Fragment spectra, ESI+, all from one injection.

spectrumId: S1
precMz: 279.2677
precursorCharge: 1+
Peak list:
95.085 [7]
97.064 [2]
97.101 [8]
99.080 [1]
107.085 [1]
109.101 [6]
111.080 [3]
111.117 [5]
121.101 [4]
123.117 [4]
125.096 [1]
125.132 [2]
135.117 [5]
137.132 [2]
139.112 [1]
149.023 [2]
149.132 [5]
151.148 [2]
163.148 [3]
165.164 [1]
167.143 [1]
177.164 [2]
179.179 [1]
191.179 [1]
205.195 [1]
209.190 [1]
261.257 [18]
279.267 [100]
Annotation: A weak lead: FA 19:1, C19H36O2, [M+H-H2O]+. (p = 0.52). tR 27.2 min.
Peaks: m/z 279.267 C19H35O+ (precursor); m/z 261.257 C19H33+; m/z 209.190 C14H25O+; m/z 205.195 C15H25+; m/z 191.179 C14H23+; m/z 179.179 C13H23+; m/z 177.164 C13H21+; m/z 167.143 C11H19O+; m/z 165.164 C12H21+; m/z 163.148 C12H19+; m/z 151.148 C11H19+; m/z 149.132 C11H17+; m/z 139.112 C9H15O+; m/z 137.132 C10H17+; m/z 135.117 C10H15+; m/z 125.132 C9H17+; m/z 125.096 C8H13O+; m/z 123.117 C9H15+; m/z 121.101 C9H13+; m/z 111.117 C8H15+; m/z 111.080 C7H11O+; m/z 109.101 C8H13+; m/z 107.085 C8H11+; m/z 99.080 C6H11O+; m/z 97.101 C7H13+; m/z 97.064 C6H9O+; m/z 95.085 C7H11+

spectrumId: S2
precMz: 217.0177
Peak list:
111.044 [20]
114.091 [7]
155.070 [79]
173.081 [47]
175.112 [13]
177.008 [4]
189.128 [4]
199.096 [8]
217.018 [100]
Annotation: Low-mass fragments fit 111.044 C6H7O2+. tR 27.3 min.

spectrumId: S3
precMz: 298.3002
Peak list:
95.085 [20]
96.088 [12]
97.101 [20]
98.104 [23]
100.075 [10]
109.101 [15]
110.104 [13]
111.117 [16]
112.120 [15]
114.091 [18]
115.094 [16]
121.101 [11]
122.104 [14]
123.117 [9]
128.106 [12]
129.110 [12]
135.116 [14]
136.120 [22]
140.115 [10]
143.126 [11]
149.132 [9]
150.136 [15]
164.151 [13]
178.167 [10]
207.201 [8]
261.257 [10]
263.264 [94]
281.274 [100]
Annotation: Precursor loses NH3 to 281.274, H2O + NH3 to 263.264. Low-mass fragments fit 97.101 C7H13+, 95.085 C7H11+. tR 27.5 min.

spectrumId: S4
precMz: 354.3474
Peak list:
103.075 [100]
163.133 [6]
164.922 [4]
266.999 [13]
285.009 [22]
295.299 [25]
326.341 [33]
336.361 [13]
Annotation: Low-mass fragments fit 103.075 C5H11O2+. tR 27.7 min.

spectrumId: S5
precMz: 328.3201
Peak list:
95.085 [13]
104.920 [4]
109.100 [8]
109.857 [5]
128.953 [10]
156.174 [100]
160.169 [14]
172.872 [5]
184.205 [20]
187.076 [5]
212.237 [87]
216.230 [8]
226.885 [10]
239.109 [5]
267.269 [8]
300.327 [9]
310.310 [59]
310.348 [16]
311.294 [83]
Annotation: [M+H]+ of C20H41NO2; a weak lead is NAE 18:0, CCCCCCCCCCCCCCCCCC(=O)NCCO or something close to it. (p = 0.67). tR 27.8 min.
Peaks: m/z 311.294 C20H39O2+; m/z 310.310 C20H40NO+; m/z 300.327 C19H42NO+; m/z 267.269 C18H35O+; m/z 212.237 C14H30N+; m/z 184.205 C12H26N+; m/z 160.169 C9H22NO+; m/z 156.174 C10H22N+; m/z 109.100 C8H13+; m/z 95.085 C7H11+
Possible structures for C20H41NO2 [M+H]+ (probability): NAE 18:0, CCCCCCCCCCCCCCCCCC(=O)NCCO: 0.67; none of these: 0.33

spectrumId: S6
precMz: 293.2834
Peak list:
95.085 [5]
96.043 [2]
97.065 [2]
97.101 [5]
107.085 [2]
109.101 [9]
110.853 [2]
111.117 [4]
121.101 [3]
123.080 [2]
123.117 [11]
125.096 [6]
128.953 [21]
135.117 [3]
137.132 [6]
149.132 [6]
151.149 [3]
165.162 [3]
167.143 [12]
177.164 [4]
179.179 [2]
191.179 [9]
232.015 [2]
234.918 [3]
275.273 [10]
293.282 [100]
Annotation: Composition C20H37O+; not identified further. (p = 1.00). tR 27.9 min.
Peaks: m/z 293.282 C20H37O+ (precursor); m/z 275.273 C20H35+; m/z 191.179 C14H23+; m/z 179.179 C13H23+; m/z 177.164 C13H21+; m/z 167.143 C11H19O+; m/z 151.149 C11H19+; m/z 149.132 C11H17+; m/z 137.132 C10H17+; m/z 135.117 C10H15+; m/z 125.096 C8H13O+; m/z 123.117 C9H15+; m/z 123.080 C8H11O+; m/z 121.101 C9H13+; m/z 111.117 C8H15+; m/z 109.101 C8H13+; m/z 107.085 C8H11+; m/z 97.101 C7H13+; m/z 97.065 C6H9O+; m/z 95.085 C7H11+

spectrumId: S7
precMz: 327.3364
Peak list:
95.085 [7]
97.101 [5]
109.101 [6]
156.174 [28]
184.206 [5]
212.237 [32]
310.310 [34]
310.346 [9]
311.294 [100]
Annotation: Best ion formula, uncertain: C20H43N2O+. Some main peaks are unassigned, so the spectrum may be mixed. tR 28.0 min.

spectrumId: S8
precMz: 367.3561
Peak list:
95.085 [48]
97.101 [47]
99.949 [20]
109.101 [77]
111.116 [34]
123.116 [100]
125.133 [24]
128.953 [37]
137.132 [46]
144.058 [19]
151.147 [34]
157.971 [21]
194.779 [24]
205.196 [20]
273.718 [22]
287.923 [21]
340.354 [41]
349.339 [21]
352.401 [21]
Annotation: A weak lead: FA 24:1, C24H46O2, [M+H]+. (p = 0.57). tR 28.0 min.
Peaks: m/z 151.147 C11H19+; m/z 137.132 C10H17+; m/z 125.133 C9H17+; m/z 123.116 C9H15+; m/z 111.116 C8H15+; m/z 109.101 C8H13+; m/z 97.101 C7H13+; m/z 95.085 C7H11+

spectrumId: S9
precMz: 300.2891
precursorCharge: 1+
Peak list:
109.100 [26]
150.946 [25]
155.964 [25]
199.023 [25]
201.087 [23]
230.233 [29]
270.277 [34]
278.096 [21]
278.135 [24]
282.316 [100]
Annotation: Composition C18H38NO2+; not identified further. tR 28.1 min.

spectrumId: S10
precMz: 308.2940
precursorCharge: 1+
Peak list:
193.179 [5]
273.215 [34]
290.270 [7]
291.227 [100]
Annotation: Composition C20H38NO+; not identified further. A better scan would help confirm this. Some main peaks are unassigned, so the spectrum may be mixed. tR 28.2 min.

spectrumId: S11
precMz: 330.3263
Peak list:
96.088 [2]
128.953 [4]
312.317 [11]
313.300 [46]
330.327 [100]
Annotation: Precursor loses NH3 to 313.300, H2O to 312.317. tR 28.2 min.

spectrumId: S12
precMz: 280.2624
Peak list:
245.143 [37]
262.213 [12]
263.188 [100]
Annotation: Composition C18H34NO+; not identified further. A better scan would help confirm this. Some main peaks are unassigned, so the spectrum may be mixed. tR 28.4 min.

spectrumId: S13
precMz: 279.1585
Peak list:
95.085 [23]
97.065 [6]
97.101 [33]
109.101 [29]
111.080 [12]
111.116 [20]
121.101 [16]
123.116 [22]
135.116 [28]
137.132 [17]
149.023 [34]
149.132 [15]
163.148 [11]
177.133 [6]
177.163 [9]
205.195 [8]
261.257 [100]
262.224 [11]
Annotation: C16H23O4+; most likely C16H22O4 as [M+H]+. No structure assigned. (p = 0.95). tR 28.4 min.
Peaks: m/z 177.163 C13H21+; m/z 163.148 C12H19+; m/z 149.132 C11H17+; m/z 149.023 C8H5O3+; m/z 137.132 C10H17+; m/z 135.116 C10H15+; m/z 123.116 C9H15+; m/z 121.101 C9H13+; m/z 111.116 C8H15+; m/z 111.080 C7H11O+; m/z 109.101 C8H13+; m/z 97.101 C7H13+; m/z 97.065 C6H9O+; m/z 95.085 C7H11+
Possible structures for C16H22O4 [M+H]+ (probability): Dibutyl phthalate, CCCCOC(=O)c1ccccc1C(=O)OCCCC: 0.11; Diisobutyl phthalate, CC(C)COC(=O)c1ccccc1C(=O)OCC(C)C: 0.03; none of these: 0.86

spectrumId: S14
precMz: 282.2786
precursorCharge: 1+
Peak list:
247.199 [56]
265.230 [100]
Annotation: Composition C18H36NO+; not identified further. A better scan would help confirm this. Some main peaks are unassigned, so the spectrum may be mixed. tR 28.5 min.

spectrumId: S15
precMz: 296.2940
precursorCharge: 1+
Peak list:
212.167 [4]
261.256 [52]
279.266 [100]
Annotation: Composition C19H38NO+; not identified further. A better scan would help confirm this. tR 28.5 min.

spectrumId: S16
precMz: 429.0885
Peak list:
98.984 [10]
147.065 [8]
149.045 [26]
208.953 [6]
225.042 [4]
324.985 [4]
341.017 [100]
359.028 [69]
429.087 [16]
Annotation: Likely siloxane background ion. (p = 0.95). tR 28.8 min.

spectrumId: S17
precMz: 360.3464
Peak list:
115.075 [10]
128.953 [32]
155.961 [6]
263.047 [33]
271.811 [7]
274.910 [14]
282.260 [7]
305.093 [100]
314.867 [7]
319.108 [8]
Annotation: Best ion formula, uncertain: C21H46NO3+. A better scan would help confirm this. tR 29.1 min.

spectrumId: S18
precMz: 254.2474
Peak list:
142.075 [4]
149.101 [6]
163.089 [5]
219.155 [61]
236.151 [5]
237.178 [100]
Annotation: Composition C16H32NO+; not identified further. A better scan would help confirm this. Some main peaks are unassigned, so the spectrum may be mixed. tR 29.3 min.

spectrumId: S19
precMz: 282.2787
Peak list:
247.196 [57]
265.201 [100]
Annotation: Composition C18H36NO+; not identified further. A better scan would help confirm this. Some main peaks are unassigned, so the spectrum may be mixed. tR 29.5 min.

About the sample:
Sample origin: Homo sapiens
Mass spectrometer: LTQ Orbitrap Velos
Treatment: MERS-CoV delta16 mutant infection
Method: lipidomics, positive mode
Material: Calu-3 2B4 cells
Time: 7 hours
Project: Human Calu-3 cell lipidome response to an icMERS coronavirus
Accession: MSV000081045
